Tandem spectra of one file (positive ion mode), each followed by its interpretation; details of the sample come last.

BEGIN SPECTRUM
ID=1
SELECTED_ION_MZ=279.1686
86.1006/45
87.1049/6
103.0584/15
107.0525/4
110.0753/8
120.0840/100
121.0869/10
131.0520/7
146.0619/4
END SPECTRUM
Composition C15H23N2O3+; not identified further. Some main peaks are unassigned, so the spectrum may be mixed. Elutes at 3.3 min.

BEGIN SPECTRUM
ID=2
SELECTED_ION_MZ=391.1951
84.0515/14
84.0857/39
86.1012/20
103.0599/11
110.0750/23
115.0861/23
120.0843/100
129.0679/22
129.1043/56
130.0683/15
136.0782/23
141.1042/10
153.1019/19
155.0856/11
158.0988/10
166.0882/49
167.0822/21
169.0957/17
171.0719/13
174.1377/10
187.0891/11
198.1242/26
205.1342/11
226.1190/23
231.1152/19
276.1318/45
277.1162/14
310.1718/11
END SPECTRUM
Best ion formula, uncertain: C19H27N4O5+. Some main peaks are unassigned, so the spectrum may be mixed. Elutes at 3.0 min.

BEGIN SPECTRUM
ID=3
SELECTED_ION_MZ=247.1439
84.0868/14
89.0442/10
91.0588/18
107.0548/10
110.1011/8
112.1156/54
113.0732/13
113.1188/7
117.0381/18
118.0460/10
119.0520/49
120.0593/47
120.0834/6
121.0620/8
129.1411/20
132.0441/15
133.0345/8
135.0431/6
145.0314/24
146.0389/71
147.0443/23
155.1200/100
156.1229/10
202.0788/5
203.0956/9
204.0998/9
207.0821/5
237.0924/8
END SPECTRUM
Best ion formula, uncertain: C14H19N2O2+. A better scan would help confirm this. Some main peaks are unassigned, so the spectrum may be mixed. Elutes at 3.3 min.

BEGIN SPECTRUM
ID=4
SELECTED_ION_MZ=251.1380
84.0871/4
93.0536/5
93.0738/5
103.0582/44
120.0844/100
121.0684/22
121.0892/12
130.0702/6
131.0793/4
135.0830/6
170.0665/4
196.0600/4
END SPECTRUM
Best ion formula, uncertain: C13H19N2O3+. A better scan would help confirm this. Some main peaks are unassigned, so the spectrum may be mixed. Elutes at 3.2 min.

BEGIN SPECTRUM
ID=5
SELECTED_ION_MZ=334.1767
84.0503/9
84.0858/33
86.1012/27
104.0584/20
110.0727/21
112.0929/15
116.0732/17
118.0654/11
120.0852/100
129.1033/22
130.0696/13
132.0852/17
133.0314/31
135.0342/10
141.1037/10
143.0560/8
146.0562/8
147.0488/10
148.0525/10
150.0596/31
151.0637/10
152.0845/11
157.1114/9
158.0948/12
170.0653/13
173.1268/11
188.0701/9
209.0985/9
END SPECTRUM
Best ion formula, uncertain: C14H28N3O4S+. A better scan would help confirm this. Elutes at 3.0 min.
Assigned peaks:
118.0654: C8H8N+
120.0852: C5H14NS+
129.1033: C6H13N2O+
130.0696: C6H12NS+
132.0852: C6H14NS+
133.0314: C5H9O2S+
146.0562: C4H8N3O3+
152.0845: C4H14N3OS+
Ranked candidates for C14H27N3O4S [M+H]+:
Ile-Ala-Met, CCC(C)C(N)C(=O)NC(C)C(=O)NC(CCSC)C(=O)O, p=15%
Ala-Ile-Met, CCC(C)C(NC(=O)C(C)N)C(=O)NC(CCSC)C(=O)O, p=15%
Leu-Ala-Met, CSCCC(NC(=O)C(C)NC(=O)C(N)CC(C)C)C(=O)O, p=6%
something else, p=64%

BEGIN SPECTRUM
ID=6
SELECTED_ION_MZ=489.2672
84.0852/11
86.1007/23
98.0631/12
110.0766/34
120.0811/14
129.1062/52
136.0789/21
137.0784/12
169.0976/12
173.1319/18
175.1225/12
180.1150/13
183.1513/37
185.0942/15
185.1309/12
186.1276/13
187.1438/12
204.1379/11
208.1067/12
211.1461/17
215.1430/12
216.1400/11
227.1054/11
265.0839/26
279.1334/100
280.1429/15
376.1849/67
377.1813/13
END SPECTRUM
Best ion formula, uncertain: C25H37N4O6+. Elutes at 3.3 min.

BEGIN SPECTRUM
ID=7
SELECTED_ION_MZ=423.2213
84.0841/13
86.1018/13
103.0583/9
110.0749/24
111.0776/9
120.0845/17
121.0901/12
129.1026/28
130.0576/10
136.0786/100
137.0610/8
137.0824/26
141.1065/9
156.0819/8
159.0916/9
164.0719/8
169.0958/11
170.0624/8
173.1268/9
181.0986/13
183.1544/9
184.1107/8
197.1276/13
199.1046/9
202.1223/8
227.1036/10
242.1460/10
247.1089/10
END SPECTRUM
Best ion formula, uncertain: C20H31N4O6+. Some main peaks are unassigned, so the spectrum may be mixed. Elutes at 3.3 min.

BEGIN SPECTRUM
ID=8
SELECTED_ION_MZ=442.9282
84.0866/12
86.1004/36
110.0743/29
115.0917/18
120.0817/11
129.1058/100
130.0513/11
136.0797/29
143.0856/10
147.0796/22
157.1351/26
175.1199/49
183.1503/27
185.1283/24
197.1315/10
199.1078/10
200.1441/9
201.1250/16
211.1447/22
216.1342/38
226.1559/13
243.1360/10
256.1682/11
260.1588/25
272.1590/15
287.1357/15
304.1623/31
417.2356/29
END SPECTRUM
Low-mass fragments fit 143.0856 C11H11+, 120.0817 C8H10N+. Elutes at 3.1 min.

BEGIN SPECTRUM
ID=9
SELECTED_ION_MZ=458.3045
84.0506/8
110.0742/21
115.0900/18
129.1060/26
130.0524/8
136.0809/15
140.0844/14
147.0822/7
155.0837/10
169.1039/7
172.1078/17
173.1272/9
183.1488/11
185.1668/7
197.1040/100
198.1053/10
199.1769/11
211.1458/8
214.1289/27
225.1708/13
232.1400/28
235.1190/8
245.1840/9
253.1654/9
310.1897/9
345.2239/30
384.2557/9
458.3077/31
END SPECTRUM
Best ion formula, uncertain: C20H40N7O5+. A better scan would help confirm this. Elutes at 3.0 min.
Assigned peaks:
172.1078: C7H14N3O2+
183.1488: C10H19N2O+
197.1040: C8H13N4O2+
225.1708: C11H21N4O+
232.1400: C8H18N5O3+
235.1190: C11H15N4O2+
253.1654: C12H21N4O2+
345.2239: C14H29N6O4+
458.3077: C20H40N7O5+ (precursor)

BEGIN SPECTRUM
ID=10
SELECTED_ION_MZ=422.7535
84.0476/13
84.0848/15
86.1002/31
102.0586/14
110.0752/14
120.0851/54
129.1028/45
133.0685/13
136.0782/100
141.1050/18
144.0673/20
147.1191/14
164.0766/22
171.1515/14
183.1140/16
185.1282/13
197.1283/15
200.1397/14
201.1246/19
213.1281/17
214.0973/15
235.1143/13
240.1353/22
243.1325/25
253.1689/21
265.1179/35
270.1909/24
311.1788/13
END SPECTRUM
Low-mass fragments fit 129.1028 C6H13N2O+. Elutes at 3.3 min.

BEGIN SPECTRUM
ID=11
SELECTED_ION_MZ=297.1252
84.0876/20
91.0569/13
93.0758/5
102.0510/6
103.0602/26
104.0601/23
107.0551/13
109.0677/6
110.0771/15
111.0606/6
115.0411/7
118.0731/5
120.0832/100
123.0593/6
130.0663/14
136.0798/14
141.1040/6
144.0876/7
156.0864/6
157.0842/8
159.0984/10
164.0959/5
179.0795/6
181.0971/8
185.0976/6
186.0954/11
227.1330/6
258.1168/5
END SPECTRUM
Composition C14H21N2O3S+; not identified further. A better scan would help confirm this. Elutes at 3.2 min.

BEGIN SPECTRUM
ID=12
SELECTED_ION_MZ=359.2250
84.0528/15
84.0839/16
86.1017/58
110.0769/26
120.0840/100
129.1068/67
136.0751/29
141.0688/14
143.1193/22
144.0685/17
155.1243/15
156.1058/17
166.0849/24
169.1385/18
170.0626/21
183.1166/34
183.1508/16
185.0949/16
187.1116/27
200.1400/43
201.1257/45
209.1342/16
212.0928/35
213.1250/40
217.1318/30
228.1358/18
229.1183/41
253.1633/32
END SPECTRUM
Not annotated. Elutes at 3.3 min.

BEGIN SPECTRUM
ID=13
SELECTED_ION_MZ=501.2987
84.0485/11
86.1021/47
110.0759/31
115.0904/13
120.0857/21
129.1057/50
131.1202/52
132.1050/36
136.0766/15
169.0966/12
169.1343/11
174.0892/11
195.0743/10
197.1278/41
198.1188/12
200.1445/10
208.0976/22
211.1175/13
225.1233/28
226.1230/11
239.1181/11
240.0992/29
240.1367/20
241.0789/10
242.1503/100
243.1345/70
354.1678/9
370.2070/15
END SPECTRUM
Best ion formula, uncertain: C22H41N6O7+. A better scan would help confirm this. Elutes at 3.1 min.
Assigned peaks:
136.0766: C8H10NO+
169.0966: C8H13N2O2+
169.1343: C9H17N2O+
200.1445: C14H18N+
208.0976: C11H14NO3+
211.1175: C8H19O6+
225.1233: C11H17N2O3+
226.1230: C15H16NO+
239.1181: C15H15N2O+
240.0992: C10H14N3O4+
241.0789: C5H13N4O7+
242.1503: C11H20N3O3+
370.2070: C16H28N5O5+

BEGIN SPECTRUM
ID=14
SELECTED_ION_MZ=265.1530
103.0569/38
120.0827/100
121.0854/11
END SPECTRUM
Composition C14H21N2O3+; not identified further. A better scan would help confirm this. Some main peaks are unassigned, so the spectrum may be mixed. Elutes at 2.9 min.

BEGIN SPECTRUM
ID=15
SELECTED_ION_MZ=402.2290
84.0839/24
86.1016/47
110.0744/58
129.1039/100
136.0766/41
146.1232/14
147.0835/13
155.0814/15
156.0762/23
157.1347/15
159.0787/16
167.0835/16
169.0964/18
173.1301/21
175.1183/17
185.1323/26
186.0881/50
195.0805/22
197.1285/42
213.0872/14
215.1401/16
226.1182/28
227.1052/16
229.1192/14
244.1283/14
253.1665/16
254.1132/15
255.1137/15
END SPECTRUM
Low-mass fragments fit 157.1347 C8H17N2O+, 156.0762 C6H10N3O2+, 136.0766 C8H10NO+. Often a marker: 136.0766 (tyrosine immonium); isomers are possible. Elutes at 2.9 min.

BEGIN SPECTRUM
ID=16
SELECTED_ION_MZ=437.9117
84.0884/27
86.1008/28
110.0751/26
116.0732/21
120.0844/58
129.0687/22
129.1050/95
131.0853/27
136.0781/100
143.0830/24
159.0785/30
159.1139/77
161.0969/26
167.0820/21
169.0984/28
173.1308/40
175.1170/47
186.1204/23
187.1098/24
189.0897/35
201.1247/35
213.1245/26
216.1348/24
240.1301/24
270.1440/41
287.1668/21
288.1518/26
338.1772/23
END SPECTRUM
Low-mass fragments fit 131.0853 C10H11+. Elutes at 3.3 min.

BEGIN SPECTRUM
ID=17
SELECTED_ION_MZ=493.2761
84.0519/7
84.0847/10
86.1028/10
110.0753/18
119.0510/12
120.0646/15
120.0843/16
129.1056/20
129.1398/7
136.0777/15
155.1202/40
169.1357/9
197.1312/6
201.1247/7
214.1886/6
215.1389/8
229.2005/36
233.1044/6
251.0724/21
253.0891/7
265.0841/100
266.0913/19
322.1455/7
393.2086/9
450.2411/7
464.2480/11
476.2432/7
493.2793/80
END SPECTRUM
Composition C28H37N4O4+; not identified further. A better scan would help confirm this. Elutes at 3.3 min.

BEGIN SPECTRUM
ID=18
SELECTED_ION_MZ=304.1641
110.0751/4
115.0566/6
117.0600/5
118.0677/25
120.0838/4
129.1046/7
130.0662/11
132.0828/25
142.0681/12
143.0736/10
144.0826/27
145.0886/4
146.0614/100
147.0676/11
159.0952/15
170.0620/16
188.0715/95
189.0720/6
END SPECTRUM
Composition C16H22N3O3+; not identified further. A better scan would help confirm this. Elutes at 3.2 min.

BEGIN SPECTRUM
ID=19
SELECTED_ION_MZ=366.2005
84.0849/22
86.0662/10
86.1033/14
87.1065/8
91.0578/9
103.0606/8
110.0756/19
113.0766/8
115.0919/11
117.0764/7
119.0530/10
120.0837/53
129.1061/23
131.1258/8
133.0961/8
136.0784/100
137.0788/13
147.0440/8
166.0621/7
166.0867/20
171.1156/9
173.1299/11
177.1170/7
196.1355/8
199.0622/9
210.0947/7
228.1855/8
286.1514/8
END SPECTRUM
Best ion formula, uncertain: C18H28N3O5+. Some main peaks are unassigned, so the spectrum may be mixed. Elutes at 3.3 min.

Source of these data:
Source: Mus musculus
Mass spectrometer: maXis 4G
Preparation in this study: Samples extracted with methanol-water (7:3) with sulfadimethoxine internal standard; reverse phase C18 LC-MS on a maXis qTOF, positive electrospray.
Extract: methanol-water (7:3)
Treatment: PLT bile acid gavage
Material: stomach
Data set: Bile acids gavage experiment
Tags: bile acids, mice
